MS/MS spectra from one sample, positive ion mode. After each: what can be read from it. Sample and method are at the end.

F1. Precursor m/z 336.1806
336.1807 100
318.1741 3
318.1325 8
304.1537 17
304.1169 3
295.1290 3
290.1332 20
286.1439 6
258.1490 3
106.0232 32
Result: Likely formula C18H25NO5 ([M+H]+, ion C18H26NO5+). RT = 3.4 min

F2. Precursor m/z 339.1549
339.1544 100 C16H23N2O6+ precursor
322.1292 31 C16H20NO6+ loss of NH3
321.1436 66
307.1293 36 C15H19N2O5+ loss of CH4O
303.1264 20
289.1172 29
275.1294 18
229.1228 18 C15H17O2+
201.0912 18 C13H13O2+
138.0549 20 C7H8NO2+
Result: Ion formula probably C16H23N2O6+. RT = 3.7 min.
Structure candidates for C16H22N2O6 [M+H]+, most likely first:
Pyriferine b, C=C1CCC(OC)C(=O)C1=C(O)C1(C)NC(=O)CCC(N)C(=O)O1 0.10
none of these 0.90

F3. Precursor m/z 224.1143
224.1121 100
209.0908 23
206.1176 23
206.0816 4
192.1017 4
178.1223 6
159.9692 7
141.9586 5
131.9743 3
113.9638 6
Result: No confident formula. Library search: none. RT = 3.5 min

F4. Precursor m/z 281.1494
281.1503 100 C14H21N2O4+ precursor
264.1230 8 C14H18NO4+ loss of NH3
263.1763 15
263.1440 29
263.1024 12
249.1241 19 C13H17N2O3+ loss of CH4O
236.1280 7 C13H18NO3+ loss of CH3NO
231.0769 7
221.1310 7
124.0756 12 C7H10NO+
Result: Ion formula probably C14H21N2O4+. RT = 3.7 min

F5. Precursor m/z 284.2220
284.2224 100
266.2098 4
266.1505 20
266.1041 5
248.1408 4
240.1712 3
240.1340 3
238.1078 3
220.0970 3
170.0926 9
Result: The ion is C16H30NO3+. A better scan would help confirm this. RT = 3.6 min

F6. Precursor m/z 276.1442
226.1075 23 C11H16NO4+ loss of CH6O2
186.0764 25 C8H12NO4+ loss of C4H10O2
184.0970 37 C9H14NO3+ loss of C3H8O3
168.0656 46
166.0862 15 C9H12NO2+
152.0707 40
140.0709 11
126.0550 100
123.0804 32 C8H11O+
102.0550 33
Result: The ion is C12H22NO6+. A better scan would help confirm this. RT = 3.4 min

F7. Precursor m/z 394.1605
256.1293 34 C11H18N3O4+
197.0921 74 C9H13N2O3+
196.1081 37 C9H14N3O2+
167.0816 66 C8H11N2O2+
155.0815 100 C7H11N2O2+
138.0550 43 C7H8NO2+
137.0710 49 C7H9N2O+
125.0710 47 C6H9N2O+
113.0710 26 C5H9N2O+
96.0444 58 C5H6NO+
Result: Ion formula probably C18H24N3O7+. RT = 3.4 min

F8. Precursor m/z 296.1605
296.1601 100 C14H22N3O4+ precursor
278.1759 2
278.1381 7
278.1018 2
264.0870 2
250.1087 1
236.2007 1
232.1327 1
162.1026 20 C9H12N3+
84.0807 2 C5H10N+
Result: Likely formula C14H21N3O4 ([M+H]+, ion C14H22N3O4+). A better scan would help confirm this. RT = 3.6 min.
Structure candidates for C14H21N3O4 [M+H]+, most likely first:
Cc1cc2nc(N)n(CC(O)C(O)C(O)CO)c2cc1C (in silico) 0.17
none of these 0.83

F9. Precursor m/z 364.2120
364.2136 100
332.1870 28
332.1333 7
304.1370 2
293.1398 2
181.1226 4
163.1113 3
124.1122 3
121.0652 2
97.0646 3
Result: Likely formula C20H29NO5 ([M+H]+, ion C20H30NO5+). RT = 3.5 min

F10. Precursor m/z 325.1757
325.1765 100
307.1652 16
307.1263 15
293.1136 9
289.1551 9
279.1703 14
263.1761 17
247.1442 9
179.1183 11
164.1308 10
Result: Likely calcium adduct ion: CaC10H29N4O5+. RT = 3.6 min

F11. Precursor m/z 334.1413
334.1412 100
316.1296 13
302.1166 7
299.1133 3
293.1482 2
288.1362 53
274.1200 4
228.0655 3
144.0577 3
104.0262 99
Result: Reads as metal adduct ion. RT = 3.3 min

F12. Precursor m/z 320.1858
320.1859 100 C18H26NO4+ precursor
302.1747 3 C18H24NO3+ loss of H2O
302.1415 2
285.0959 2
279.1341 4
279.0924 1
239.0919 2
176.1433 7 C12H18N+
123.0805 1 C8H11O+
95.0492 1 C6H7O+
Result: Likely formula C18H25NO4 ([M+H]+, ion C18H26NO4+). RT = 3.4 min

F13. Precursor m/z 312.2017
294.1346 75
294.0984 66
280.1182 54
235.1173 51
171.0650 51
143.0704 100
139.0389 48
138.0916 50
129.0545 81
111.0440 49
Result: The ion is C13H30NO7+. A better scan would help confirm this. RT = 3.7 min

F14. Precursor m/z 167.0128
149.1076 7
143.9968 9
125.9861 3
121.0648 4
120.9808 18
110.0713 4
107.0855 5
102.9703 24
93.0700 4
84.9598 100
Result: Reads as inorganic or metal-containing ion. RT = 3.6 min

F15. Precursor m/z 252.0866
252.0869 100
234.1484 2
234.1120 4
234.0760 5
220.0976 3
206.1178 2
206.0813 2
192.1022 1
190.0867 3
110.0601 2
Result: Mass differences fit H2O to 234.0760, CH2O2 to 206.0813. Low-mass fragments fit 110.0601 C6H8NO+. No confident formula. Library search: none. RT = 3.5 min

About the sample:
Source given for the study: environmental samples
Mass spectrometer: Q Exactive
Sample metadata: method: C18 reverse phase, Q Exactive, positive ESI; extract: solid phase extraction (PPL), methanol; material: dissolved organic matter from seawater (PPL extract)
Study: Lab ETNP 2017 and 2018
Tags: DOM, marine metabolomes
